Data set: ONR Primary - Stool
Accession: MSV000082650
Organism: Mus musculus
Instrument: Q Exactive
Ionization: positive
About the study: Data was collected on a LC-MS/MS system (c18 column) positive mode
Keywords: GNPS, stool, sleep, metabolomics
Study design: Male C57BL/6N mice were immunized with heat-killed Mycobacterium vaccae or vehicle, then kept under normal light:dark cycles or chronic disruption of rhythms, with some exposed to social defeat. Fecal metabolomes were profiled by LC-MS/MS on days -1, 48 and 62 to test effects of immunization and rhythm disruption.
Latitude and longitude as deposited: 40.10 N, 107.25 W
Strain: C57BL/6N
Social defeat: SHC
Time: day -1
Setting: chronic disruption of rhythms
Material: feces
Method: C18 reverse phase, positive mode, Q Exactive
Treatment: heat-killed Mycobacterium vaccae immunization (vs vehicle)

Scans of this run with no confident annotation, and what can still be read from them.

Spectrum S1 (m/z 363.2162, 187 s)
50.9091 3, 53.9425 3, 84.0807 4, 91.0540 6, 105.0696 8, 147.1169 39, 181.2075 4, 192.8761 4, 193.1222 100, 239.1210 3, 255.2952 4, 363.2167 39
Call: Likely formula C21H30O5 ([M+H]+, ion C21H31O5+). Estimated probability 0.72.
Peaks: m/z 91.0540 C7H7+; m/z 105.0696 C8H9+; m/z 147.1169 C11H15+; m/z 193.1222 C12H17O2+ (C9H14O3 lost); m/z 363.2167 C21H31O5+ (precursor)

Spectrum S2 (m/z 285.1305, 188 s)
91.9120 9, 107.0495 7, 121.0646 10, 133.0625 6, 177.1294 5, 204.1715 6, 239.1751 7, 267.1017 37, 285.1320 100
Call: By mass alone: 121.0646 C8H9O+, 107.0495 C7H7O+.

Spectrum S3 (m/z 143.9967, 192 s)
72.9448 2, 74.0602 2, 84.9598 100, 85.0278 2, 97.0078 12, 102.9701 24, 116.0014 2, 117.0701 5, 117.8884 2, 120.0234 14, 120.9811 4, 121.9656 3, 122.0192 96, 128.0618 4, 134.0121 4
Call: Reads as inorganic or metal-containing ion. A better scan would help confirm this. Estimated probability 0.78.

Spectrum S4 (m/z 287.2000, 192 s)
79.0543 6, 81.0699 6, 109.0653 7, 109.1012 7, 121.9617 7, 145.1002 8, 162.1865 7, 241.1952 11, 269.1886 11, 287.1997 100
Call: Tentative composition C19H27O2+. Estimated probability 0.83.
Peaks: m/z 79.0543 C6H7+; m/z 81.0699 C6H9+; m/z 109.0653 C7H9O+ (C12H18O lost); m/z 109.1012 C8H13+ (C11H14O2 lost); m/z 241.1952 C18H25+ (CH2O2 lost); m/z 287.1997 C19H27O2+ (precursor)
Ranked candidates: CC12CCC3C4CCC(=O)C=C4CCC3C1CCC2C=O as [M+H]+, p=0.38; 16beta,17beta-Dihydroxy-16-methylestr-4-en-3-one, CC1(O)CC2C3CCC4=CC(=O)CCC4C3CCC2(C)C1O as [M+H-H2O]+, p=0.12; CC12CCCC1C1C(=O)C=C3CC(=O)CCC3(C)C1CC2 as [M+H]+, p=0.09; not listed, p=0.41

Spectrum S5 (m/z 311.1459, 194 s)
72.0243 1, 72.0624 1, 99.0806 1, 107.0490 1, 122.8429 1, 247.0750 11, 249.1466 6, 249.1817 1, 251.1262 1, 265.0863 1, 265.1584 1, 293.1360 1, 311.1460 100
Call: Likely formula C14H24O6 ([M+Na]+, ion C14H24NaO6+).

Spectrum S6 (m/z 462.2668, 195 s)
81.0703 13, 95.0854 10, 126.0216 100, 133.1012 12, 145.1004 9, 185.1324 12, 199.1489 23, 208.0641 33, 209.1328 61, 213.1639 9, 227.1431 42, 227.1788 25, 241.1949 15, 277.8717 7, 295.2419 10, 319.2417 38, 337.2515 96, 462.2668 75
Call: Tentative composition C26H40NO4S+. Estimated probability 0.64.
Peaks: m/z 81.0703 C6H9+; m/z 95.0854 C7H11+; m/z 126.0216 C2H8NO3S+; m/z 133.1012 C10H13+; m/z 145.1004 C11H13+; m/z 185.1324 C14H17+; m/z 199.1489 C15H19+; m/z 208.0641 C7H14NO4S+; m/z 209.1328 C16H17+; m/z 213.1639 C16H21+; m/z 227.1431 C16H19O+; m/z 227.1788 C17H23+; m/z 241.1949 C18H25+; m/z 295.2419 C22H31+ (C4H9NO4S lost); m/z 319.2417 C24H31+ (C2H9NO4S lost); m/z 337.2515 C24H33O+ (C2H7NO3S lost); m/z 462.2668 C26H40NO4S+ (precursor)

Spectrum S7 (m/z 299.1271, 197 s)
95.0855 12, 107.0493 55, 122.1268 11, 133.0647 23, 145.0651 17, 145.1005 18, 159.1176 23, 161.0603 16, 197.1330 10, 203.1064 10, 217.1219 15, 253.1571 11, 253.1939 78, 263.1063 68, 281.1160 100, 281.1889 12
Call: [M+H]+ of C18H18O4; best candidate, uncertain: Enterolactone, O=C1OCC(Cc2cccc(O)c2)C1Cc1cccc(O)c1. Estimated probability 0.59.
Peaks: m/z 95.0855 C7H11+; m/z 107.0493 C7H7O+ (C11H12O3 lost); m/z 133.0647 C9H9O+ (C9H10O3 lost); m/z 145.0651 C10H9O+ (C8H10O3 lost); m/z 145.1005 C11H13+ (C7H6O4 lost); m/z 159.1176 C12H15+ (C6H4O4 lost); m/z 161.0603 C10H9O2+ (C8H10O2 lost); m/z 197.1330 C15H17+ (C3H2O4 lost); m/z 203.1064 C13H15O2+ (C5H4O2 lost); m/z 217.1219 C14H17O2+ (C4H2O2 lost); m/z 263.1063 C18H15O2+ (2 H2O lost)
Ranked candidates for C18H18O4 [M+H]+: Enterolactone, O=C1OCC(Cc2cccc(O)c2)C1Cc1cccc(O)c1, p=0.59; 4,5-bis[(3-hydroxyphenyl)methyl]oxolan-3-one, O=C1COC(Cc2cccc(O)c2)C1Cc1cccc(O)c1, p=0.03; not listed, p=0.38

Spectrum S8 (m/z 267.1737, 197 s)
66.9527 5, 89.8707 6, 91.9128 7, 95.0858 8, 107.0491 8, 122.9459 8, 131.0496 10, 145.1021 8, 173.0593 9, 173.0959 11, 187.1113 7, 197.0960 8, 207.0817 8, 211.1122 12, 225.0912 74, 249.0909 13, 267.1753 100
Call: Reads as calcium adduct ion (CaC13H27N2O+). Estimated probability 0.55.

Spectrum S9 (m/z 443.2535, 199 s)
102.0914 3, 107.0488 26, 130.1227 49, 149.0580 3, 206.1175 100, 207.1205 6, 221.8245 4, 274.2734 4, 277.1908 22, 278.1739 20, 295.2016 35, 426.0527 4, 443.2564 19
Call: Likely formula C25H34N2O5 ([M+H]+, ion C25H35N2O5+). Estimated probability 0.81.
Peaks: m/z 107.0488 C7H7O+; m/z 130.1227 C7H16NO+; m/z 206.1175 C12H16NO2+; m/z 277.1908 C16H25N2O2+ (C9H10O3 lost); m/z 295.2016 C16H27N2O3+ (C9H8O2 lost); m/z 443.2564 C25H35N2O5+ (precursor)
Ranked candidates for C25H34N2O5 [M+H]+: O=C(CCc1ccc(O)cc1)NCCCN(CCCCO)C(=O)CCc1ccc(O)cc1 (in silico), p=0.18; not listed, p=0.82

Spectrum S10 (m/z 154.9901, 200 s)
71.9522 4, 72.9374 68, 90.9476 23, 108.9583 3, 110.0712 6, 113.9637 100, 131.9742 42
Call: Reads as inorganic or metal-containing ion. Estimated probability 0.80.

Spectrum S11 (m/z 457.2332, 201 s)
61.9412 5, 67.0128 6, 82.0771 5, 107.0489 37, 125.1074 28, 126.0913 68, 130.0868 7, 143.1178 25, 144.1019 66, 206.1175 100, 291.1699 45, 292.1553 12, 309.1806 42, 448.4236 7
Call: Tentative composition C25H33N2O6+. Estimated probability 0.50.
Peaks: m/z 107.0489 C7H7O+; m/z 125.1074 C7H13N2+; m/z 126.0913 C7H12NO+; m/z 130.0868 C6H12NO2+; m/z 143.1178 C7H15N2O+; m/z 144.1019 C7H14NO2+; m/z 206.1175 C12H16NO2+; m/z 291.1699 C16H23N2O3+ (C9H10O3 lost); m/z 292.1553 C16H22NO4+ (C9H11NO2 lost); m/z 309.1806 C16H25N2O4+ (C9H8O2 lost)
Ranked candidates for C25H32N2O6 [M+H]+: O=C(O)CCCN(CCCNC(=O)CCc1ccc(O)cc1)C(=O)CCc1ccc(O)cc1 (in silico), p=0.12; not listed, p=0.88

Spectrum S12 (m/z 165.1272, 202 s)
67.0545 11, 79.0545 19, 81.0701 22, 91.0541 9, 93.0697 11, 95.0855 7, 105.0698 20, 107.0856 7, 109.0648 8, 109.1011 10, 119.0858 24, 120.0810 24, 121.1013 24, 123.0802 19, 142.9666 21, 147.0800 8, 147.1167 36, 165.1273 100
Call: Precursor loses H2O to 147.1167, C3H6 to 123.0802, C2H6O to 119.0858, C4H8 to 109.0648. By mass alone: 147.1167 C11H15+, 121.1013 C9H13+, 120.0810 C8H10N+, 119.0858 C9H11+, 109.1011 C8H13+, 109.0648 C7H9O+, 107.0856 C8H11+, 105.0698 C8H9+, 95.0855 C7H11+, 93.0697 C7H9+, 91.0541 C7H7+, 81.0701 C6H9+, 79.0545 C6H7+, 67.0545 C5H7+. Commonly read as 120.0810 (phenylalanine immonium), 91.0541 (benzyl or tropylium), though other structures fit.

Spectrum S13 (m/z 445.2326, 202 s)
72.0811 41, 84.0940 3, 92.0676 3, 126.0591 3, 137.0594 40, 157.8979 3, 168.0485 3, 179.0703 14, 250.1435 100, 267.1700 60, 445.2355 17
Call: [M+H]+ of C24H32N2O6; best candidate, uncertain: JBIR-94, COc1cc(CCC(=O)NCCCCNC(=O)CCc2ccc(O)c(OC)c2)ccc1O. Class: Phenols. Estimated probability 0.69.
Peaks: m/z 72.0811 C4H10N+; m/z 137.0594 C8H9O2+; m/z 179.0703 C10H11O3+; m/z 250.1435 C14H20NO3+ (C10H13NO3 lost); m/z 267.1700 C14H23N2O3+ (C10H10O3 lost); m/z 445.2355 C24H33N2O6+ (precursor)
Ranked candidates for C24H32N2O6 [M+H]+: JBIR-94, COc1cc(CCC(=O)NCCCCNC(=O)CCc2ccc(O)c(OC)c2)ccc1O, p=0.69; not listed, p=0.31

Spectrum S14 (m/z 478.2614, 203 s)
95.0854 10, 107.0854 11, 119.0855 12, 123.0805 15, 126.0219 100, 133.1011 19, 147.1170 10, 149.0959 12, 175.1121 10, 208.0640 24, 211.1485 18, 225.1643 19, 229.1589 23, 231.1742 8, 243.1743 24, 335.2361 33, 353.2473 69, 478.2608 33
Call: Likely formula C26H43NO7S ([M+H-2H2O]+, ion C26H40NO5S+). Estimated probability 0.74.
Peaks: m/z 95.0854 C7H11+; m/z 107.0854 C8H11+; m/z 119.0855 C9H11+; m/z 123.0805 C8H11O+; m/z 126.0219 C2H8NO3S+; m/z 133.1011 C10H13+; m/z 147.1170 C11H15+; m/z 149.0959 C10H13O+; m/z 175.1121 C12H15O+; m/z 208.0640 C7H14NO4S+; m/z 211.1485 C16H19+; m/z 225.1643 C17H21+; m/z 229.1589 C16H21O+; m/z 231.1742 C16H23O+; m/z 243.1743 C17H23O+; m/z 335.2361 C24H31O+ (C2H9NO4S lost); m/z 353.2473 C24H33O2+ (C2H7NO3S lost); m/z 478.2608 C26H40NO5S+ (precursor)
Ranked candidates: CC(CCC(=O)NCCS(=O)(=O)O)C1CCC2C3C=CC4CC(=O)CCC4(C)C3CC(O)C12C as [M+H-H2O]+ (in silico), p=0.07; CC(CCC(=O)NCCS(=O)(=O)O)C1CCC2=C3CCC4CC(=O)CCC4(C)C3C=CC21C as [M+H]+ (in silico), p=0.04; not listed, p=0.89

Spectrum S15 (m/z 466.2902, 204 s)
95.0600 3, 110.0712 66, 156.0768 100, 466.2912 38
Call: Tentative composition C24H40N3O6+. Class: Carboxylic acids and derivatives. Estimated probability 0.64.
Peaks: m/z 110.0712 C5H8N3+; m/z 156.0768 C6H10N3O2+; m/z 466.2912 C24H40N3O6+ (precursor)

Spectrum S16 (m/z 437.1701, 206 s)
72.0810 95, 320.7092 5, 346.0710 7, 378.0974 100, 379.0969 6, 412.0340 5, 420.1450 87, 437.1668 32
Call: Tentative composition C24H25N2O6+. Estimated probability 0.82.
Peaks: m/z 72.0810 C4H10N+; m/z 378.0974 C21H16NO6+ (C3H9N lost); m/z 420.1450 C24H22NO6+ (NH3 lost); m/z 437.1668 C24H25N2O6+ (precursor)

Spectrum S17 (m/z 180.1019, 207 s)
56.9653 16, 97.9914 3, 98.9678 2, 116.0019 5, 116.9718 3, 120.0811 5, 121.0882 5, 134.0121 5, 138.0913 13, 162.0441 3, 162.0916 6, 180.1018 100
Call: Composition C10H14NO2+; not identified further.

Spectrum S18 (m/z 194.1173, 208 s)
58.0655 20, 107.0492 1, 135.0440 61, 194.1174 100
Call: [M]+ of C11H16NO2; best candidate, uncertain: (4-carboxyphenyl)methyl-trimethylazanium, C[N+](C)(C)Cc1ccc(C(=O)O)cc1. Estimated probability 0.58.
Peaks: m/z 58.0655 C3H8N+ (C8H8O2 lost); m/z 135.0440 C8H7O2+ (C3H9N lost); m/z 194.1174 C11H16NO2+ (precursor)
Ranked candidates for C11H16NO2 [M]+: (4-carboxyphenyl)methyl-trimethylazanium, C[N+](C)(C)Cc1ccc(C(=O)O)cc1, p=0.58; (3-carboxyphenyl)methyl-trimethylazanium, C[N+](C)(C)Cc1cccc(C(=O)O)c1, p=0.06; not listed, p=0.36

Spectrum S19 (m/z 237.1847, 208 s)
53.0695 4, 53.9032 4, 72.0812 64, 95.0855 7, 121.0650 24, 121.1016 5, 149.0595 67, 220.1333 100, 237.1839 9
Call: Composition C15H25O2+; not identified further. A better scan would help confirm this. Much of the strong signal is not assigned to this ion.

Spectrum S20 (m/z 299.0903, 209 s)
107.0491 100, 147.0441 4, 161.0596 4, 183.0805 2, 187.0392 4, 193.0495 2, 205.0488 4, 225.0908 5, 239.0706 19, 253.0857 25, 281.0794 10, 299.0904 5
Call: Likely formula C17H14O5 ([M+H]+, ion C17H15O5+). Estimated probability 0.86.
Peaks: m/z 107.0491 C7H7O+ (C10H8O4 lost); m/z 161.0596 C10H9O2+ (C7H6O3 lost); m/z 187.0392 C11H7O3+ (C6H8O2 lost); m/z 225.0908 C15H13O2+ (C2H2O3 lost); m/z 239.0706 C15H11O3+ (C2H4O2 lost); m/z 253.0857 C16H13O3+ (CH2O2 lost); m/z 299.0904 C17H15O5+ (precursor)
Ranked candidates for C17H14O5 [M+H]+: O=C1C=C(c2ccc(O)cc2O)C(Cc2ccc(O)cc2)O1, p=0.49; O=C(O)C=C1c2ccc(O)cc2OC1Cc1ccc(O)cc1, p=0.04; O=C1OC(Cc2ccc(O)cc2)C(c2ccc(O)cc2)=C1O, p=0.03; not listed, p=0.44

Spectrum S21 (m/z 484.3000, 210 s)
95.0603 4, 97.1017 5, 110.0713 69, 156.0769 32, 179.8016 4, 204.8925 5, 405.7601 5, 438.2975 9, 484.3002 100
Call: Likely formula C24H41N3O7 ([M+H]+, ion C24H42N3O7+). Class: Carboxylic acids and derivatives. Estimated probability 0.82.
Peaks: m/z 95.0603 C5H7N2+; m/z 97.1017 C7H13+; m/z 110.0713 C5H8N3+; m/z 156.0769 C6H10N3O2+; m/z 438.2975 C23H40N3O5+ (CH2O2 lost); m/z 484.3002 C24H42N3O7+ (precursor)
Ranked candidates for C24H41N3O7 [M+H]+: CC(CCCCCCCCCC(=O)NC(Cc1cnc[nH]1)C(=O)O)OC1OC(C)C(O)CC1O (in silico), p=0.11; not listed, p=0.89

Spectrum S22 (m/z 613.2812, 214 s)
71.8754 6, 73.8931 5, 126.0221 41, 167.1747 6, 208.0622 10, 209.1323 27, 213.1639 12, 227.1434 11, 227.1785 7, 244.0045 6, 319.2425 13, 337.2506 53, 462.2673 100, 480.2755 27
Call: Composition C26H49N2O10S2+; not identified further.

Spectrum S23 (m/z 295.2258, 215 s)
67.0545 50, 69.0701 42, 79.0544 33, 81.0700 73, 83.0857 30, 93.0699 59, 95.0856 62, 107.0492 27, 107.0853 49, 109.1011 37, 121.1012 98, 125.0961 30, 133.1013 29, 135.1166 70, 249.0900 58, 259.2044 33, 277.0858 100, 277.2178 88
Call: Composition C18H31O3+; not identified further. Estimated probability 1.00.
Peaks: m/z 67.0545 C5H7+; m/z 69.0701 C5H9+; m/z 79.0544 C6H7+; m/z 81.0700 C6H9+; m/z 83.0857 C6H11+; m/z 93.0699 C7H9+; m/z 95.0856 C7H11+; m/z 107.0492 C7H7O+ (C11H24O2 lost); m/z 107.0853 C8H11+ (C10H20O3 lost); m/z 109.1011 C8H13+ (C10H18O3 lost); m/z 121.1012 C9H13+ (C9H18O3 lost); m/z 125.0961 C8H13O+ (C10H18O2 lost); m/z 133.1013 C10H13+ (C8H18O3 lost); m/z 135.1166 C10H15+ (C8H16O3 lost)

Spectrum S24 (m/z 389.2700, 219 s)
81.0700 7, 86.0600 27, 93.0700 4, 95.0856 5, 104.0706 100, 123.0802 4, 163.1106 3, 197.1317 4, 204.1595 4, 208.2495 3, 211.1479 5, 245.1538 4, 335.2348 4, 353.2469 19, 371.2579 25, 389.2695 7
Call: Tentative composition C24H37O4+. A better scan would help confirm this. Much of the strong signal is not assigned to this ion.

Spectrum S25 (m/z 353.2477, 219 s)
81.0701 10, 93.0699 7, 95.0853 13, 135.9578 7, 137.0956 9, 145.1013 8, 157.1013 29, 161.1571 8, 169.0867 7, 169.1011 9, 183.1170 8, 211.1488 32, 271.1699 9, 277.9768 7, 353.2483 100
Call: Tentative composition C24H33O2+. Estimated probability 0.56.
Peaks: m/z 81.0701 C6H9+; m/z 93.0699 C7H9+; m/z 95.0853 C7H11+; m/z 137.0956 C9H13O+; m/z 145.1013 C11H13+; m/z 157.1013 C12H13+ (C12H20O2 lost); m/z 169.1011 C13H13+ (C11H20O2 lost); m/z 183.1170 C14H15+ (C10H18O2 lost); m/z 211.1488 C16H19+ (C8H14O2 lost); m/z 271.1699 C18H23O2+ (C6H10 lost); m/z 353.2483 C24H33O2+ (precursor)
